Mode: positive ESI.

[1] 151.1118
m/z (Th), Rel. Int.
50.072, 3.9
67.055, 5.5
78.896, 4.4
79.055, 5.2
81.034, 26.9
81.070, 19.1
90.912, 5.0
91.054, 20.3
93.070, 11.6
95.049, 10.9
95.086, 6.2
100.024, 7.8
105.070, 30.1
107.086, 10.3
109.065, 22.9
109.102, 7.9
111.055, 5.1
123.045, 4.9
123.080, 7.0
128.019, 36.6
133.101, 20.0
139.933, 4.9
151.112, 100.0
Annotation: Composition C10H15O+; not identified further. Estimated probability 1.00. tR 210 s.
Peak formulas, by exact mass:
  67.055 C5H7+ (C5H8O lost)
  79.055 C6H7+ (C4H8O lost)
  81.034 C5H5O+ (C5H10 lost)
  81.070 C6H9+ (C4H6O lost)
  91.054 C7H7+ (C3H8O lost)
  93.070 C7H9+ (C3H6O lost)
  95.049 C6H7O+ (C4H8 lost)
  95.086 C7H11+ (C3H4O lost)
  105.070 C8H9+ (C2H6O lost)
  107.086 C8H11+ (C2H4O lost)
  109.065 C7H9O+ (C3H6 lost)
  109.102 C8H13+ (C2H2O lost)
  123.080 C8H11O+ (C2H4 lost)
  133.101 C10H13+ (H2O lost)
  151.112 precursor
Candidates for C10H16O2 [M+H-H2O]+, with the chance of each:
  5% (5-pentylfuran-2-yl)methanol, CCCCCc1ccc(CO)o1
  5% Jasmine lactone, CCC=CCC1CCCC(=O)O1
  3% 4,5-Epoxy-(E)-2-decenal, CCCCCC1OC1C=CC=O
  87% other

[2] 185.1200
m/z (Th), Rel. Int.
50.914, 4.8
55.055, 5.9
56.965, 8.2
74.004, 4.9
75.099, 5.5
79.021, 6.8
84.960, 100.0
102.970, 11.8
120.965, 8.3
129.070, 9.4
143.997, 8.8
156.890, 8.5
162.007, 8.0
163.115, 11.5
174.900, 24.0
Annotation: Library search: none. No confident formula. Fragments with one fitting formula: 129.070 C10H9+. tR 246 s.

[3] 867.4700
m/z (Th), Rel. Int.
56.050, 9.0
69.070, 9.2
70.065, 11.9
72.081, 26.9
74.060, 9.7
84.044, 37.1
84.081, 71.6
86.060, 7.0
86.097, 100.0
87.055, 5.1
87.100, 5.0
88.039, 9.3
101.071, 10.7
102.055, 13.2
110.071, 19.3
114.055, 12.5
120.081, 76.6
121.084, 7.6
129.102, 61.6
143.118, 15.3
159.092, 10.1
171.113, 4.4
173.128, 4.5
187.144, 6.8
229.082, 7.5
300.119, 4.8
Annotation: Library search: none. No confident formula. Fragments with one fitting formula: 159.092 C10H11N2+, 143.118 C7H15N2O+, 129.102 C6H13N2O+, 120.081 C8H10N+, 114.055 C5H8NO2+, 110.071 C5H8N3+, 102.055 C4H8NO2+, 101.071 C4H9N2O+, 88.039 C3H6NO2+, 87.055 C3H7N2O+, 86.097 C5H12N+, 86.060 C4H8NO+, 84.081 C5H10N+, 84.044 C4H6NO+, 74.060 C3H8NO+, 72.081 C4H10N+, 70.065 C4H8N+, 69.070 C5H9+, 56.050 C3H6N+. Possible markers: 120.081 (phenylalanine immonium), 110.071 (histidine immonium), 86.097 (leucine or isoleucine immonium). tR 248 s.

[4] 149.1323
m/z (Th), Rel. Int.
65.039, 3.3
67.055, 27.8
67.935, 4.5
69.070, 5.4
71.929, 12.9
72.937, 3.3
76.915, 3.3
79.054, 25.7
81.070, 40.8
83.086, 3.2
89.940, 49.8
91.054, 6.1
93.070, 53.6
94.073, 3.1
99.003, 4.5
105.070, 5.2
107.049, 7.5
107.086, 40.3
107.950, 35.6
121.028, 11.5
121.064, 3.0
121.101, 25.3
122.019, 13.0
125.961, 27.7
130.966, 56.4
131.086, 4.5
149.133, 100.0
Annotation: Composition C11H17+; not identified further. Estimated probability 1.00. tR 252 s.
Peak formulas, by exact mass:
  65.039 C5H5+ (C6H12 lost)
  67.055 C5H7+ (C6H10 lost)
  69.070 C5H9+ (C6H8 lost)
  79.054 C6H7+ (C5H10 lost)
  81.070 C6H9+ (C5H8 lost)
  83.086 C6H11+ (C5H6 lost)
  91.054 C7H7+ (C4H10 lost)
  93.070 C7H9+ (C4H8 lost)
  105.070 C8H9+ (C3H8 lost)
  107.086 C8H11+ (C3H6 lost)
  121.101 C9H13+ (C2H4 lost)
  149.133 precursor

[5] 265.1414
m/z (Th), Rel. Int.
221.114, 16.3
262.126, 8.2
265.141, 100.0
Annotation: Ion formula probably C13H22NaO4+. This scan alone may not settle the call. Estimated probability 0.76. tR 255 s.
Peak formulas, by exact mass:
  221.114 C11H18NaO3+ (C2H4O lost)
  265.141 precursor

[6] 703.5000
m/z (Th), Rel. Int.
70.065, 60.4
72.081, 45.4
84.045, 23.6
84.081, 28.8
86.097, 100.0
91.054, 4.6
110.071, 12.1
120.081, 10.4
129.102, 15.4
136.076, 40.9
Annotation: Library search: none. Tentative formulas, best first: C39H67N4O7+, score 0.09. Fragments with one fitting formula: 136.076 C8H10NO+, 129.102 C6H13N2O+, 120.081 C8H10N+, 86.097 C5H12N+, 84.081 C5H10N+, 84.045 C4H6NO+, 72.081 C4H10N+, 70.065 C4H8N+. Possible markers: 136.076 (tyrosine immonium), 86.097 (leucine or isoleucine immonium), 84.081 (lysine or pipecolate immonium). tR 265 s.

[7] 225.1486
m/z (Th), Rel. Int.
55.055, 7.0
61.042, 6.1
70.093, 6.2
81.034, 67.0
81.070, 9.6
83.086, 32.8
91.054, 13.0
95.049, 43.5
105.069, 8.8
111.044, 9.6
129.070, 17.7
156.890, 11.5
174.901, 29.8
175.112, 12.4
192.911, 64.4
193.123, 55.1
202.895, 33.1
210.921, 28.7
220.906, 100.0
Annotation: Likely formula C13H20O3 ([M+H]+, ion C13H21O3+). Much of the strong signal is not assigned to this ion. tR 266 s.

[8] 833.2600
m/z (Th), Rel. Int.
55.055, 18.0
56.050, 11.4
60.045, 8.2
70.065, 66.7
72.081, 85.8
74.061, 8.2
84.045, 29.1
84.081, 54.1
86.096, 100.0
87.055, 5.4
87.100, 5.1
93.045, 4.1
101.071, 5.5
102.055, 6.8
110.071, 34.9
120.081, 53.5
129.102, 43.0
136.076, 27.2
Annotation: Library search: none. No confident formula. Fragments with one fitting formula: 136.076 C8H10NO+, 129.102 C6H13N2O+, 120.081 C8H10N+, 110.071 C5H8N3+, 102.055 C4H8NO2+, 101.071 C4H9N2O+, 87.055 C3H7N2O+, 86.096 C5H12N+, 84.081 C5H10N+, 84.045 C4H6NO+, 74.061 C3H8NO+, 72.081 C4H10N+, 70.065 C4H8N+, 60.045 C2H6NO+, 56.050 C3H6N+, 55.055 C4H7+. Possible markers: 136.076 (tyrosine immonium), 120.081 (phenylalanine immonium), 110.071 (histidine immonium). tR 274 s.

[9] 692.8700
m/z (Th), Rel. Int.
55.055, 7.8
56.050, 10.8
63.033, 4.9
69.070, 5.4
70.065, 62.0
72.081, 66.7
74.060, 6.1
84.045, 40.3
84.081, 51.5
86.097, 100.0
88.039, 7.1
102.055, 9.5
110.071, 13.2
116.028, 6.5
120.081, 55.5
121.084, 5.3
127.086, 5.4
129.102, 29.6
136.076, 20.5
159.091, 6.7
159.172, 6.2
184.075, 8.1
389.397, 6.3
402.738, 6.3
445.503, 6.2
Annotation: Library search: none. No confident formula. Fragments with one fitting formula: 136.076 C8H10NO+, 129.102 C6H13N2O+, 120.081 C8H10N+, 110.071 C5H8N3+, 102.055 C4H8NO2+, 88.039 C3H6NO2+, 86.097 C5H12N+, 84.081 C5H10N+, 84.045 C4H6NO+, 74.060 C3H8NO+, 72.081 C4H10N+, 70.065 C4H8N+, 69.070 C5H9+, 56.050 C3H6N+, 55.055 C4H7+. Possible markers: 136.076 (tyrosine immonium), 120.081 (phenylalanine immonium), 84.081 (lysine or pipecolate immonium). tR 280 s.

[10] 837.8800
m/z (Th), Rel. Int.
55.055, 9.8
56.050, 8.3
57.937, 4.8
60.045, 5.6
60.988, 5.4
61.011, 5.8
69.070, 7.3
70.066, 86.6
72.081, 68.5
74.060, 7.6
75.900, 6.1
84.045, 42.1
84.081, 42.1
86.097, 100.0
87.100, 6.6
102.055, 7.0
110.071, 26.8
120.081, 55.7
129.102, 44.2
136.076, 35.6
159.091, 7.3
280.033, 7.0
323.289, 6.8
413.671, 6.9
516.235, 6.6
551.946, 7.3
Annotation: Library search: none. No confident formula. Fragments with one fitting formula: 159.091 C10H11N2+, 136.076 C8H10NO+, 120.081 C8H10N+, 110.071 C5H8N3+, 102.055 C4H8NO2+, 86.097 C5H12N+, 84.081 C5H10N+, 84.045 C4H6NO+, 74.060 C3H8NO+, 72.081 C4H10N+, 70.066 C4H8N+, 69.070 C5H9+, 60.045 C2H6NO+, 56.050 C3H6N+, 55.055 C4H7+. Possible markers: 136.076 (tyrosine immonium), 120.081 (phenylalanine immonium), 110.071 (histidine immonium). tR 292 s.

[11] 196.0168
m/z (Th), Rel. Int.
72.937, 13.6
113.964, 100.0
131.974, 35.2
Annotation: Reads as inorganic or metal-containing ion. Estimated probability 0.80. tR 327 s.

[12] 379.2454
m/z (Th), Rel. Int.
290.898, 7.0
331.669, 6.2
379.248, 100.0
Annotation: Ion formula probably C20H36NaO5+. Another ion of the same compound would help confirm this. tR 335 s.

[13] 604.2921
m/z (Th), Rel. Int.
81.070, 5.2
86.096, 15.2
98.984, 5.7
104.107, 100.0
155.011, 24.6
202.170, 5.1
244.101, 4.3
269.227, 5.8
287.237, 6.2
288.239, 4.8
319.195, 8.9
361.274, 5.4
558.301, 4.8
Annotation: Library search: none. No confident formula. Fragments with one fitting formula: 104.107 C5H14NO+, 86.096 C5H12N+, 81.070 C6H9+. Possible markers: 104.107 (choline), 86.096 (leucine or isoleucine immonium). tR 362 s.

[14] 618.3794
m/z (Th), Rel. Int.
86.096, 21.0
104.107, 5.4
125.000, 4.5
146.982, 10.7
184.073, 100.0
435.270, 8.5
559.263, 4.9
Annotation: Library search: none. No confident formula. Fragments with one fitting formula: 104.107 C5H14NO+, 86.096 C5H12N+. tR 383 s.

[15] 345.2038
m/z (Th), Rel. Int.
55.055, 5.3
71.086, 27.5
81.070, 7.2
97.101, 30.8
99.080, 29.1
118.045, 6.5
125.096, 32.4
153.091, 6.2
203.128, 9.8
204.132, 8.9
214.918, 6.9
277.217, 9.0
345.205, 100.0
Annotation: Ion formula probably C19H30NaO4+. Another ion of the same compound would help confirm this. Estimated probability 0.79. tR 388 s.
Peak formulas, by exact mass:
  55.055 C4H7+
  71.086 C5H11+
  81.070 C6H9+
  97.101 C7H13+
  99.080 C6H11O+
  125.096 C8H13O+
  153.091 C9H13O2+ (C10H17NaO2 lost)
  203.128 C10H19O4+ (C9H11Na lost)
  277.217 C18H29O2+ (CHNaO2 lost)
  345.205 precursor

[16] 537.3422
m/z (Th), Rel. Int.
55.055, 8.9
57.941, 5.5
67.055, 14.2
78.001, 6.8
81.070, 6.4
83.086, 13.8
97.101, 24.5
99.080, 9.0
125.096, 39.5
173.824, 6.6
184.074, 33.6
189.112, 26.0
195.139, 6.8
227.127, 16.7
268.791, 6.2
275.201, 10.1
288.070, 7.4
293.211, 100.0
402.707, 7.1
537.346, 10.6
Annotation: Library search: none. Tentative formulas, best first: C30H49O8+, score 0.81. The first would be C30H48O8 as [M+H]+. Assuming C30H49O8+: peaks explained: 293.211 C18H29O3+, 275.201 C18H27O2+, 227.127 C12H19O4+, 189.112 C9H17O4+, 125.096 C8H13O+, 99.080 C6H11O+, 97.101 C7H13+, 83.086 C6H11+, 81.070 C6H9+, 67.055 C5H7+, 55.055 C4H7+. tR 395 s.

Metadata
Sample origin: Mus musculus
Acquired on: Q Exactive
Preparation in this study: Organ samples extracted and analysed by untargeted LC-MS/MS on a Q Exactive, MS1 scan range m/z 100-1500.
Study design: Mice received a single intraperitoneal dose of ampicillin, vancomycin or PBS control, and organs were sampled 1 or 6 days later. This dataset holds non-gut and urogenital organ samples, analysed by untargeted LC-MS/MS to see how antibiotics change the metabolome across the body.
This injection: sex: female
Project: ABX 3D Mouse Plates 22-28
MassIVE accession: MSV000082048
